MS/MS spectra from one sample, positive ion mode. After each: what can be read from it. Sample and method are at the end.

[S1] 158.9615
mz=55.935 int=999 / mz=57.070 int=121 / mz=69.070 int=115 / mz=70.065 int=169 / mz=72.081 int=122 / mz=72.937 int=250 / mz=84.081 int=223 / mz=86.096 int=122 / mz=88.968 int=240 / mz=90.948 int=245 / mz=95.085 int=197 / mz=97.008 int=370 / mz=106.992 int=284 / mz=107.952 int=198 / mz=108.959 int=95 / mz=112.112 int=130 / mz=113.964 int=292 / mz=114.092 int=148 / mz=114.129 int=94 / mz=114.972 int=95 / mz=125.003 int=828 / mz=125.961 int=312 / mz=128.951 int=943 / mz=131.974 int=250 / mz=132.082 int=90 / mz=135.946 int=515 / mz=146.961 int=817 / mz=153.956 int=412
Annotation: Reads as inorganic or metal-containing ion. Estimated probability 0.80. RT 2.1 min.

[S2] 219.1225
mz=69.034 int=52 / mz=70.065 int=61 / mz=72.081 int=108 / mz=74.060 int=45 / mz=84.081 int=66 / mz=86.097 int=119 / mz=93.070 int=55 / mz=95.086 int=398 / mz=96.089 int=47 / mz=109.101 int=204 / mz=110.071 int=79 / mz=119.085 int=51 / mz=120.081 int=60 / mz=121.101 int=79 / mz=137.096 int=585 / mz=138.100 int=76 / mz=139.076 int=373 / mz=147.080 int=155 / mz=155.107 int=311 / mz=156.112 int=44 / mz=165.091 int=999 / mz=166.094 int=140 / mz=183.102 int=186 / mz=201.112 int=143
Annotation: Neutral losses: H2O to 201.112, 2 H2O to 183.102, 3 H2O to 165.091, CH2O2 + H2O to 155.107. Small ions: 120.081 C8H10N+, 109.101 C8H13+, 95.086 C7H11+, 86.097 C5H12N+, 84.081 C5H10N+, 72.081 C4H10N+, 70.065 C4H8N+. RT 2.2 min.

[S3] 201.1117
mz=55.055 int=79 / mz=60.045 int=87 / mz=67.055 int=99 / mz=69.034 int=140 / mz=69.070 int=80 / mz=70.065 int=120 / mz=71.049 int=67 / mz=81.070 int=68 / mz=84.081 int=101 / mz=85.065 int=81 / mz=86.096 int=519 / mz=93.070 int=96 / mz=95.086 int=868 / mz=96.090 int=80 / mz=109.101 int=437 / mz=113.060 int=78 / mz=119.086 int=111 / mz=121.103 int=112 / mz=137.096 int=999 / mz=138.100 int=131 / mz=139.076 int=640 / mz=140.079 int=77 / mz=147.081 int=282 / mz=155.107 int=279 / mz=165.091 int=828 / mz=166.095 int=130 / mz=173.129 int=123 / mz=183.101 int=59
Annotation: Neutral losses: 2 H2O to 165.091, CH2O2 to 155.107, 3 H2O to 147.081, CH2O2 + H2O to 137.096. Small ions: 109.101 C8H13+, 95.086 C7H11+, 93.070 C7H9+, 84.081 C5H10N+, 81.070 C6H9+, 70.065 C4H8N+, 69.070 C5H9+, 67.055 C5H7+, 55.055 C4H7+. RT 2.2 min.

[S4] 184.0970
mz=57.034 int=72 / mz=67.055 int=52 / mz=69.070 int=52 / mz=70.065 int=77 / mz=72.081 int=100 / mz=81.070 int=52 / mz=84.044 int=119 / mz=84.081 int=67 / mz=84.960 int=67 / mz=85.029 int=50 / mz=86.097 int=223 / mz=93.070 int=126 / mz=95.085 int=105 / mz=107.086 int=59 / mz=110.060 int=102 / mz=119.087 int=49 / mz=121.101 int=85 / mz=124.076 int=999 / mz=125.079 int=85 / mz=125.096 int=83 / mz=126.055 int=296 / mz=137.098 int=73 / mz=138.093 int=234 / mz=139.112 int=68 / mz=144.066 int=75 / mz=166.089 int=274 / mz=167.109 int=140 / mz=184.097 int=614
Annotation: Ion formula C9H14NO3+; adduct and structure open. A better scan would help confirm this. Estimated probability 0.95. RT 2.1 min.
Fragment ions: 184.097 C9H14NO3+ (precursor) | 144.066 C6H10NO3+ loss of C3H4 | 126.055 C6H8NO2+ loss of C3H6O | 125.096 C8H13O+ loss of CHNO2 | 124.076 C7H10NO+ loss of C2H4O2 | 110.060 C6H8NO+ loss of C3H6O2 | 107.086 C8H11+ loss of CH3NO3 | 95.085 C7H11+ loss of C2H3NO3 | 93.070 C7H9+ loss of C2H5NO3 | 86.097 C5H12N+ loss of C4H2O3 | 85.029 C4H5O2+ loss of C5H9NO | 84.081 C5H10N+ loss of C4H4O3 | 84.044 C4H6NO+ loss of C5H8O2 | 81.070 C6H9+ loss of C3H5NO3 | 72.081 C4H10N+ loss of C5H4O3 | 70.065 C4H8N+ loss of C5H6O3 | 69.070 C5H9+ loss of C4H5NO3 | 67.055 C5H7+ loss of C4H7NO3 | 57.034 C3H5O+ loss of C6H9NO2

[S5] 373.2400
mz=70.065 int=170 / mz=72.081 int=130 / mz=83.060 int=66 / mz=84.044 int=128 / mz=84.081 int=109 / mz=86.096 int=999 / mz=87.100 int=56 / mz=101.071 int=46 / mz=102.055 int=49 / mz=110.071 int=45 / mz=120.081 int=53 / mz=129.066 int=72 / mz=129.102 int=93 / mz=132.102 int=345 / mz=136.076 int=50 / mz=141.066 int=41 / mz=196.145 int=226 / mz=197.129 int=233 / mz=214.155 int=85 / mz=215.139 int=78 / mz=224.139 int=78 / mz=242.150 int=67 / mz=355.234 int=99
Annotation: Small ions: 120.081 C8H10N+, 86.096 C5H12N+, 84.081 C5H10N+, 84.044 C4H6NO+, 83.060 C4H7N2+, 72.081 C4H10N+, 70.065 C4H8N+. Often a marker: 86.096 (leucine or isoleucine immonium), 70.065 (proline immonium); isomers are possible. RT 2.3 min.

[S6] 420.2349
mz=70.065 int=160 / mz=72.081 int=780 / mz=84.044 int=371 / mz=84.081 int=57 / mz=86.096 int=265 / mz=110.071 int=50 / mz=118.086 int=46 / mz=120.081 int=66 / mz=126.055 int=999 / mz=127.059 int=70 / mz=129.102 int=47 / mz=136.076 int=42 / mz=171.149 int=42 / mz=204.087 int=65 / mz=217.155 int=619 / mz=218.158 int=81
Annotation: Tentative composition C18H34N3O8+. Estimated probability 0.52. RT 2.3 min.
Fragment ions: 217.155 C10H21N2O3+ | 204.087 C8H14NO5+ | 171.149 C9H19N2O+ | 136.076 C8H10NO+ | 129.102 C6H13N2O+ | 126.055 C6H8NO2+ | 120.081 C8H10N+ | 118.086 C5H12NO2+ | 110.071 C5H8N3+ | 86.096 C5H12N+ | 84.081 C5H10N+ | 84.044 C4H6NO+ | 72.081 C4H10N+ | 70.065 C4H8N+

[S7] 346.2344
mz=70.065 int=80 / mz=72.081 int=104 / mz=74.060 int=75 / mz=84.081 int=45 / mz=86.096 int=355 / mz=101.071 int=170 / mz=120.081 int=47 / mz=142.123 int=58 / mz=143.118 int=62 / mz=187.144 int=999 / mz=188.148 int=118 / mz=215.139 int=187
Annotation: [M+H]+ of C16H31N3O5; a weak lead is Thr-Leu-Ile, CCC(C)C(NC(=O)C(CC(C)C)NC(=O)C(N)C(C)O)C(=O)O or something close to it. Estimated probability 0.52. RT 2.2 min.
Chance of each structure for C16H31N3O5 [M+H]+: Thr-Ile-Ile, CCC(C)C(NC(=O)C(NC(=O)C(N)C(C)O)C(C)CC)C(=O)O: 0.13 | Thr-Ile-Leu, CCC(C)C(NC(=O)C(N)C(C)O)C(=O)NC(CC(C)C)C(=O)O: 0.07 | Thr-Leu-Ile, CCC(C)C(NC(=O)C(CC(C)C)NC(=O)C(N)C(C)O)C(=O)O: 0.05 | something else: 0.75
Fragment ions: 215.139 C10H19N2O3+ loss of C6H13NO2 | 187.144 C9H19N2O2+ loss of C7H13NO3 | 143.118 C7H15N2O+ | 142.123 C8H16NO+ | 120.081 C8H10N+ | 101.071 C4H9N2O+ | 86.096 C5H12N+ | 84.081 C5H10N+ | 74.060 C3H8NO+ | 72.081 C4H10N+ | 70.065 C4H8N+

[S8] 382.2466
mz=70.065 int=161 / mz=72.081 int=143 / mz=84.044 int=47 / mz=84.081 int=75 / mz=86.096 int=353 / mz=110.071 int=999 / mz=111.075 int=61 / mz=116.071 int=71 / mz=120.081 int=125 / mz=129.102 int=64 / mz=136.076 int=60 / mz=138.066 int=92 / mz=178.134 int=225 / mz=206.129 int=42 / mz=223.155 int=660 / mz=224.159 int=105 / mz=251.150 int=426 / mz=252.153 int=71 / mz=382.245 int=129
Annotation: [M+H]+ of C18H31N5O4; a weak lead is CCC(C)C(NC(=O)C(Cc1cnc[nH]1)NC(=O)C(N)CC(C)C)C(=O)O or something close to it. Estimated probability 0.52. RT 2.2 min.
Fragment ions: 382.245 C18H32N5O4+ (precursor) | 251.150 C12H19N4O2+ loss of C6H13NO2 | 223.155 C11H19N4O+ loss of C7H13NO3 | 206.129 C11H16N3O+ loss of C7H16N2O3 | 178.134 C10H16N3+ | 138.066 C6H8N3O+ | 136.076 C8H10NO+ | 129.102 C6H13N2O+ | 120.081 C8H10N+ | 116.071 C5H10NO2+ | 110.071 C5H8N3+ | 86.096 C5H12N+ | 84.081 C5H10N+ | 84.044 C4H6NO+ | 72.081 C4H10N+ | 70.065 C4H8N+

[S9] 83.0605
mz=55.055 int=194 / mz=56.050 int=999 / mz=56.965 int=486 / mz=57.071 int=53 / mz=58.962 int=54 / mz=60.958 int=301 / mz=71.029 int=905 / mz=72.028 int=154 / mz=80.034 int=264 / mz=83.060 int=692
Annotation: Ion formula C4H7N2+; adduct and structure open. A better scan would help confirm this. Some main peaks are unassigned, so the spectrum may be mixed. RT 2.2 min.

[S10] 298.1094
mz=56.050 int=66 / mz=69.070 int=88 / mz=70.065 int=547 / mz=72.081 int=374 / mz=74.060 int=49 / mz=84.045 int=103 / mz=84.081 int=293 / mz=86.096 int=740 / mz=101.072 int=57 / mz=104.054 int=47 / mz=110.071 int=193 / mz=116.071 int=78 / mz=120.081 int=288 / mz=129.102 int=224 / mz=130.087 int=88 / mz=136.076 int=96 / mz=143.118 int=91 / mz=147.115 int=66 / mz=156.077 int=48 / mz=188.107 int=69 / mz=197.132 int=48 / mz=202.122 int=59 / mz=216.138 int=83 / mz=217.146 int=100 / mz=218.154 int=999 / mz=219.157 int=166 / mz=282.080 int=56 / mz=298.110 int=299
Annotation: Tentative composition C12H21NNaO4S+. Another ion of the same compound would help confirm this. Estimated probability 0.62. RT 2.1 min.
Fragment ions: 298.110 C12H21NNaO4S+ (precursor) | 188.107 C12H14NO+ loss of H7NaO3S | 136.076 C8H10NO+ loss of C4H11NaO3S | 130.087 C6H12NO2+ loss of C6H9NaO2S | 120.081 C8H10N+ loss of C4H11NaO4S | 116.071 C5H10NO2+ loss of C7H11NaO2S | 104.054 C4H10NS+ loss of C8H11NaO4 | 86.096 C5H12N+ | 84.081 C5H10N+ | 84.045 C4H6NO+ | 74.060 C3H8NO+ | 72.081 C4H10N+ | 70.065 C4H8N+ | 69.070 C5H9+ | 56.050 C3H6N+

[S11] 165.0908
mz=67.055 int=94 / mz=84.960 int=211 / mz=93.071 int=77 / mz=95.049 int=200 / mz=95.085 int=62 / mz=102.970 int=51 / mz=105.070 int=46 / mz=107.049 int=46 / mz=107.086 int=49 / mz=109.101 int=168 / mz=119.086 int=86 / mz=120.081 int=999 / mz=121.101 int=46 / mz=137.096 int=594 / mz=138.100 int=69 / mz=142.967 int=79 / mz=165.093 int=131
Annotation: Neutral losses: CO to 137.096. Small ions: 120.081 C8H10N+, 119.086 C9H11+, 109.101 C8H13+, 95.085 C7H11+, 93.071 C7H9+, 67.055 C5H7+. Often a marker: 120.081 (phenylalanine immonium); isomers are possible. RT 2.2 min.

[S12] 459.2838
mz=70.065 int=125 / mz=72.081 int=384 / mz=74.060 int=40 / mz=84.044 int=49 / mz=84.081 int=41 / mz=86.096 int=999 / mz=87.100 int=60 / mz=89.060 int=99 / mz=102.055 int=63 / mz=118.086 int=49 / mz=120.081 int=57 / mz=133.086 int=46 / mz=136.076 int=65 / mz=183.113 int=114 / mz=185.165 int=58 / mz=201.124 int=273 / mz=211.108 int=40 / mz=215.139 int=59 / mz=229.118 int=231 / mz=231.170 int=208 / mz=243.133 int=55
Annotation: Tentative composition C21H39N4O7+. Estimated probability 0.70. RT 2.3 min.
Fragment ions: 243.133 C11H19N2O4+ | 231.170 C11H23N2O3+ | 229.118 C10H17N2O4+ | 215.139 C10H19N2O3+ | 211.108 C10H15N2O3+ | 201.124 C9H17N2O3+ | 185.165 C10H21N2O+ | 183.113 C9H15N2O2+ | 136.076 C8H10NO+ | 133.086 C6H13O3+ | 120.081 C8H10N+ | 118.086 C5H12NO2+ | 102.055 C4H8NO2+ | 89.060 C4H9O2+ | 86.096 C5H12N+ | 84.081 C5H10N+ | 84.044 C4H6NO+ | 74.060 C3H8NO+ | 72.081 C4H10N+ | 70.065 C4H8N+

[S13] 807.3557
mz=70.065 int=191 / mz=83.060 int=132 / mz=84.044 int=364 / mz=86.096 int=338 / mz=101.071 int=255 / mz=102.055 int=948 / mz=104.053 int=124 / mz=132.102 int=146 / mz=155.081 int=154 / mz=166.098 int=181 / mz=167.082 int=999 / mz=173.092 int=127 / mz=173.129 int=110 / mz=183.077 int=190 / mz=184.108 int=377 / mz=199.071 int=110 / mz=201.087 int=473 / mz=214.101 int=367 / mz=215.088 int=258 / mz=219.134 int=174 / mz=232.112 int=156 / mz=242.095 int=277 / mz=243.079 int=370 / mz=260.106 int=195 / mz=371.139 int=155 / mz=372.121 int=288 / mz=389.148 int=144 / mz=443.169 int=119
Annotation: Likely formula C32H54N8O14S ([M+H]+, ion C32H55N8O14S+). Estimated probability 0.81. RT 2.2 min.
Fragment ions: 214.101 C9H16N3OS+ | 184.108 C8H14N3O2+ | 173.129 C8H17N2O2+ | 173.092 C7H13N2O3+ | 166.098 C8H12N3O+ | 155.081 C7H11N2O2+ | 132.102 C6H14NO2+ | 104.053 C4H10NS+ | 102.055 C4H8NO2+ | 101.071 C4H9N2O+ | 86.096 C5H12N+ | 84.044 C4H6NO+ | 83.060 C4H7N2+ | 70.065 C4H8N+

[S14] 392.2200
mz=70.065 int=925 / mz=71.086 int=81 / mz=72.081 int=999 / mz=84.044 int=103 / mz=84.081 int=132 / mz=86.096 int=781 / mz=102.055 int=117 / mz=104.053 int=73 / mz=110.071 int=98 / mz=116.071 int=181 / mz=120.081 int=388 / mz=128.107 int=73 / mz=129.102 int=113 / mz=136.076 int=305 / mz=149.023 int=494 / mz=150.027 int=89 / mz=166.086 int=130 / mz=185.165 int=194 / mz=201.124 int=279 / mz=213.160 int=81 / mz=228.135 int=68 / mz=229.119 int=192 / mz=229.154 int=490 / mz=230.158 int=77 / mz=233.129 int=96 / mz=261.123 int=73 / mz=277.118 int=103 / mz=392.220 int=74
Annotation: [M+H]+ of C20H29N3O5; a weak lead is Tyr-Pro-Ile, CCC(C)C(NC(=O)C1CCCN1C(=O)C(N)Cc1ccc(O)cc1)C(=O)O or something close to it. Estimated probability 0.50. RT 2.2 min.
Fragment ions: 392.220 C20H30N3O5+ (precursor) | 277.118 C14H17N2O4+ loss of C6H13NO | 261.123 C14H17N2O3+ loss of C6H13NO2 | 233.129 C13H17N2O2+ loss of C7H13NO3 | 229.154 C11H21N2O3+ loss of C9H9NO2 | 229.119 C10H17N2O4+ loss of C10H13NO | 228.135 C10H18N3O3+ loss of C10H12O2 | 213.160 C11H21N2O2+ loss of C9H9NO3 | 201.124 C9H17N2O3+ loss of C11H13NO2 | 185.165 C10H21N2O+ | 166.086 C9H12NO2+ | 149.023 C8H5O3+ | 136.076 C8H10NO+ | 129.102 C6H13N2O+ | 128.107 C7H14NO+ | 120.081 C8H10N+ | 116.071 C5H10NO2+ | 110.071 C5H8N3+ | 102.055 C4H8NO2+ | 86.096 C5H12N+ | 84.081 C5H10N+ | 84.044 C4H6NO+ | 72.081 C4H10N+ | 71.086 C5H11+ | 70.065 C4H8N+

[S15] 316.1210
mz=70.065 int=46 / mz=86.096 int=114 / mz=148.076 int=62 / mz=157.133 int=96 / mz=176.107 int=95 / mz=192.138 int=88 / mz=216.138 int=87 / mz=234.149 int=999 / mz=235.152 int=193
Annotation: Tentative composition C14H22NO5S+. Estimated probability 0.58. RT 2.2 min.
Fragment ions: 234.149 C14H20NO2+ loss of H2O3S | 216.138 C14H18NO+ loss of H4O4S | 192.138 C12H18NO+ loss of C2H4O4S | 176.107 C11H14NO+ loss of C3H8O4S | 148.076 C9H10NO+ loss of C5H12O4S | 86.096 C5H12N+ | 70.065 C4H8N+

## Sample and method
Species: Mus musculus
Acquired on: Q Exactive
Sample: genotype: Ldlr knockout; medium: high-fat diet; material: feces; treatment: air (control); health: healthy; time: age 14.5 weeks; method: RPLC positive mode Q Exactive
Data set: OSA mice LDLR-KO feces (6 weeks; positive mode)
